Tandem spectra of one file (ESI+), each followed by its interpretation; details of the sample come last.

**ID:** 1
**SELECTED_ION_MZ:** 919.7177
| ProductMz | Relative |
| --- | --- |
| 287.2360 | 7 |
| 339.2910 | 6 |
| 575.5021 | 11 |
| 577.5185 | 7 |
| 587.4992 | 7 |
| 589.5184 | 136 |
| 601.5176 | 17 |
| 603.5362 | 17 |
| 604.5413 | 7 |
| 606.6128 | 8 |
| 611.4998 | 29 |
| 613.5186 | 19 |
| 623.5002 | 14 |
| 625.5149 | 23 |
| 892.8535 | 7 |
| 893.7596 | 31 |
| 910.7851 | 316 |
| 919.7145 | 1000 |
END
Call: Composition C57H100KO6+; not identified further. Another ion of the same compound would help confirm this. tR 10.3 min.

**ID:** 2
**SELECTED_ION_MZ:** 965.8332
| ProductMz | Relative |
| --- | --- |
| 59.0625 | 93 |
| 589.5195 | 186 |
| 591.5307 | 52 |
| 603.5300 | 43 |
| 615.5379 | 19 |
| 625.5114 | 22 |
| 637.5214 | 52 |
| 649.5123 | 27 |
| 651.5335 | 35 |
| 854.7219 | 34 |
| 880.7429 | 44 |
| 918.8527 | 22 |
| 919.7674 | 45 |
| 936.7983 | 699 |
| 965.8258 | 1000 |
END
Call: Best ion formula, uncertain: C61H109N2O6+. Another ion of the same compound would help confirm this. Confidence 0.77. tR 10.4 min.
Peaks:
  589.5195 = C38H69O4+
  637.5214 = C42H69O4+
  854.7219 = C54H96NO6+
  880.7429 = C56H98NO6+ loss of C5H11N
  936.7983 = C60H106NO6+ loss of CH3N
  965.8258 = precursor

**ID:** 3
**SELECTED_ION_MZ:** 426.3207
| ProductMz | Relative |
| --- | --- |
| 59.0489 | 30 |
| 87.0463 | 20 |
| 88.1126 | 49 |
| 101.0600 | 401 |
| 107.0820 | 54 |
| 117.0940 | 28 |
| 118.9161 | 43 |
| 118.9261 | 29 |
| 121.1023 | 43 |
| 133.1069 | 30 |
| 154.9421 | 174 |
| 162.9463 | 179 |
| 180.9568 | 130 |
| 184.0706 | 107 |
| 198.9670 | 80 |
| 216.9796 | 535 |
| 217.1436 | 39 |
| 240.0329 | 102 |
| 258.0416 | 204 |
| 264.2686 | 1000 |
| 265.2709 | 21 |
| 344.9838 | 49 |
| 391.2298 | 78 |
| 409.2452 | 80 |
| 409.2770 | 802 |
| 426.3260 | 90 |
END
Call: Precursor loses C6H10O5 to 264.2686. By mass alone: 101.0600 C5H9O2+. No formula scored well. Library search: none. tR 7.8 min.

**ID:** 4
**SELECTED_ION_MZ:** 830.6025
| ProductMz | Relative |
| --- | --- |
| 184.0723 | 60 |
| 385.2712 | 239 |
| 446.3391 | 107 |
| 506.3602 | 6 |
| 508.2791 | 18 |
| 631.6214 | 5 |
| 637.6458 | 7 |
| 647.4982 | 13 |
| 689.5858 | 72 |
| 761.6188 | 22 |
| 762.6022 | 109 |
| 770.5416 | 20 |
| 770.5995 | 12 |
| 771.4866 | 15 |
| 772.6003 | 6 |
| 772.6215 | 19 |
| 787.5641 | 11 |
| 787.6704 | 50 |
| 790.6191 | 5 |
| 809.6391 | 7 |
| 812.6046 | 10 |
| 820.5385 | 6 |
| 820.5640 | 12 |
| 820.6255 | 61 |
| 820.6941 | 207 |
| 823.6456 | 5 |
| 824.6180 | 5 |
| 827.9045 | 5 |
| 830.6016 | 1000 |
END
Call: Best ion formula, uncertain: C49H85NO7P+. Class: Glycerophospholipids. Confidence 0.80. tR 7.8 min.
Peaks:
  184.0723 = C5H15NO4P+
  508.2791 = C27H43NO6P+
  689.5858 = C47H77O3+
  787.5641 = C47H80O7P+ loss of C2H5N
  830.6016 = precursor

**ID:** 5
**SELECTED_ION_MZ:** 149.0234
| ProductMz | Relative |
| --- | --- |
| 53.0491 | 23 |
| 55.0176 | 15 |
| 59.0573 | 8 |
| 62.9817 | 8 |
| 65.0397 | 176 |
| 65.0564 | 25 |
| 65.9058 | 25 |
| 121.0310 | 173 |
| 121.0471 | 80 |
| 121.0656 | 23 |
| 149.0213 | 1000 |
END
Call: By mass alone: 55.0176 C3H3O+. No formula scored well. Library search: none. tR 10.0 min.

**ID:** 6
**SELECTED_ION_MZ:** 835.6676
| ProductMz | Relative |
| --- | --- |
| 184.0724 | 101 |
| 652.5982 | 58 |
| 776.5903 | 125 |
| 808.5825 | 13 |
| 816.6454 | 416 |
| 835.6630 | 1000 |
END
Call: Likely the lipid SM 42:2;O2 (C47H93N2O6P, [M+Na]+). Confidence 0.86. tR 8.1 min.
Peaks:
  776.5903 = C44H84NNaO6P+ loss of C3H9N
  835.6630 = precursor

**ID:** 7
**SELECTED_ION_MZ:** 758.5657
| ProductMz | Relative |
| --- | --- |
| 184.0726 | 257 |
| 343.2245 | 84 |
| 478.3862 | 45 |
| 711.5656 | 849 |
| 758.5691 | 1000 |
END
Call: Best ion formula, uncertain: C42H81NO8P+. tR 9.8 min.

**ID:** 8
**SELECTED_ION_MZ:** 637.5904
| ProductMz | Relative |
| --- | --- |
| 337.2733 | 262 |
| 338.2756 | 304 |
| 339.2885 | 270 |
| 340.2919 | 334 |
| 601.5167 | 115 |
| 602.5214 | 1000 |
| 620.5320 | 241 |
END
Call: Best ion formula, uncertain: C39H77N2O4+. Much of the strong signal is not assigned to this ion. tR 7.7 min.

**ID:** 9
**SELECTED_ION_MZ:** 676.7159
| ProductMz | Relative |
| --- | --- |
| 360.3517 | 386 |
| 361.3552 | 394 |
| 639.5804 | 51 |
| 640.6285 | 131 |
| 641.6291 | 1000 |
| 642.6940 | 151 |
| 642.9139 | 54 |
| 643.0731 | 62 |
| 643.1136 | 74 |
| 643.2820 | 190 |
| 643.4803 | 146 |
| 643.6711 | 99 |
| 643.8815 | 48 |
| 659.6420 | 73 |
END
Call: Reads as inorganic or metal-containing ion. Confidence 0.80. tR 9.3 min.

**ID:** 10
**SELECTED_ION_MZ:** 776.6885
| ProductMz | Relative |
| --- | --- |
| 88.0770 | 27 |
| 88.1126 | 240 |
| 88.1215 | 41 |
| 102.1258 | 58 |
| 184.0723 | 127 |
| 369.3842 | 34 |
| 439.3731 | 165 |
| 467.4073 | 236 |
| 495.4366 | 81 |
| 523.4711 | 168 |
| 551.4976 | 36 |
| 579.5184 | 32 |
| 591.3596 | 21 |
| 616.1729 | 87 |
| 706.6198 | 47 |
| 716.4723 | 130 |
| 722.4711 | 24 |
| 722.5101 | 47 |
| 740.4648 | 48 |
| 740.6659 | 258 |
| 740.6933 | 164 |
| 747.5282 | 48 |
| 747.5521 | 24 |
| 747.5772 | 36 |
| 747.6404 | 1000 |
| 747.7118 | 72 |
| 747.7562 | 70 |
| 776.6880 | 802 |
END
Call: Precursor loses 2 H2O to 740.6659. By mass alone: 88.1126 C5H14N+. No formula scored well. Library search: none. tR 9.9 min.

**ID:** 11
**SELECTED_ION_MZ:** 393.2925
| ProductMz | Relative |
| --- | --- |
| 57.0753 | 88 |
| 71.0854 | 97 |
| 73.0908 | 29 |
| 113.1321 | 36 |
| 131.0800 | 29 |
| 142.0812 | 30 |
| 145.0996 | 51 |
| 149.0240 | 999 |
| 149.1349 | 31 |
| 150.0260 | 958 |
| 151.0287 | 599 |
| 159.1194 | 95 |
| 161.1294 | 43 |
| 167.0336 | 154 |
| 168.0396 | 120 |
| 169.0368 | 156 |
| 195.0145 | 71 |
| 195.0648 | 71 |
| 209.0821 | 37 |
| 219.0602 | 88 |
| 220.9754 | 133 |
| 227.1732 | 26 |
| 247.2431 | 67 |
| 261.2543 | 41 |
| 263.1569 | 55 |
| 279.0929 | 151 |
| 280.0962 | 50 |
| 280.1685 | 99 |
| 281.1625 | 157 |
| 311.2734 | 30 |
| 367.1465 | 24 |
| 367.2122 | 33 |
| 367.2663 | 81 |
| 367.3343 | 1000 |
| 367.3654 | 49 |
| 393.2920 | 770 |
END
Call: By mass alone: 168.0396 C6H6N3O3+, 71.0854 C5H11+. No formula scored well. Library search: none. tR 9.8 min.

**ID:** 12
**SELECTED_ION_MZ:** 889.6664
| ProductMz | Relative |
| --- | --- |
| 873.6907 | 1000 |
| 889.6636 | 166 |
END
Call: Composition C55H94KO6+; not identified further. Another ion of the same compound would help confirm this. Much of the strong signal is not assigned to this ion. tR 9.9 min.

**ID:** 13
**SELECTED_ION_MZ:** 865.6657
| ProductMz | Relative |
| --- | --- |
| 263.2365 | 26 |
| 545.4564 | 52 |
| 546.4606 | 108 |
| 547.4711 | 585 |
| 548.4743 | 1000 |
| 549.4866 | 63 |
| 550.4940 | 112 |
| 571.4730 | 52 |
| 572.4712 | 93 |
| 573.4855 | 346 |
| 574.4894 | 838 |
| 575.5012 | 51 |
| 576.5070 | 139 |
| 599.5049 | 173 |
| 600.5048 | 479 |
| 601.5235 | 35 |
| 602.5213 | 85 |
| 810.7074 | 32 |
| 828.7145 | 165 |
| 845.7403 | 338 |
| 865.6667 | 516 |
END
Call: Best ion formula, uncertain: C53H94KO6+. tR 10.0 min.
Peaks:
  545.4564 = C35H61O4+
  546.4606 = C35H62O4+•
  547.4711 = C35H63O4+
  548.4743 = C37H65K+•
  549.4866 = C35H65O4+
  571.4730 = C37H63O4+
  573.4855 = C37H65O4+
  574.4894 = C39H67K+•
  575.5012 = C37H67O4+
  576.5070 = C37H68O4+•
  599.5049 = C39H67O4+
  600.5048 = C41H69K+•
  865.6667 = precursor

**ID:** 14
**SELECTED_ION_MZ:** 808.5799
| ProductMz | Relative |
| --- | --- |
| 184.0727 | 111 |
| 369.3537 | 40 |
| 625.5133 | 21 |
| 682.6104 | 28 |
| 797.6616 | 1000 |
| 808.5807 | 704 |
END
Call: Best ion formula, uncertain: C44H84NNaO8P+. Another ion of the same compound would help confirm this. Much of the strong signal is not assigned to this ion. tR 9.9 min.

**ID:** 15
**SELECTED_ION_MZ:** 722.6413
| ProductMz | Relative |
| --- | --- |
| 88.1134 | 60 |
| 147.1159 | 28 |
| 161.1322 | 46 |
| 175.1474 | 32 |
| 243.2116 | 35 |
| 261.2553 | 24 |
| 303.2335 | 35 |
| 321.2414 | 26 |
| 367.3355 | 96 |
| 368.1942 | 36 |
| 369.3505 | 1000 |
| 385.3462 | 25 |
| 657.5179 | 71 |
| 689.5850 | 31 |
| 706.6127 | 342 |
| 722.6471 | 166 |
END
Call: Best ion formula, uncertain: C48H84NO3+. Class: Steroids and steroid derivatives. Confidence 0.83. tR 9.9 min.
Peaks:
  161.1322 = C12H17+
  367.3355 = C27H43+
  369.3505 = C27H45+
  706.6127 = C47H80NO3+ loss of CH4
  722.6471 = precursor

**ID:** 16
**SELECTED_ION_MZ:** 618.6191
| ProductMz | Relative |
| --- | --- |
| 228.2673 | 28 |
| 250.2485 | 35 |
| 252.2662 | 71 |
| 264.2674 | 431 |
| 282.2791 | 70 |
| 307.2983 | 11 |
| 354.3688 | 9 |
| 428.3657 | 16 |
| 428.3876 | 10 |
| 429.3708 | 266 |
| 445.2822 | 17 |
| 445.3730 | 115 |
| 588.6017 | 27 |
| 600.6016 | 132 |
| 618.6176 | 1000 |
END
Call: Composition C41H80NO2+; not identified further. This scan alone may not settle the call. tR 8.8 min.

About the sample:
Organism: Mus musculus
Time: 10 months
Material: plasma
Treatment: maternal Mediterranean high-fat diet, no BPA
Data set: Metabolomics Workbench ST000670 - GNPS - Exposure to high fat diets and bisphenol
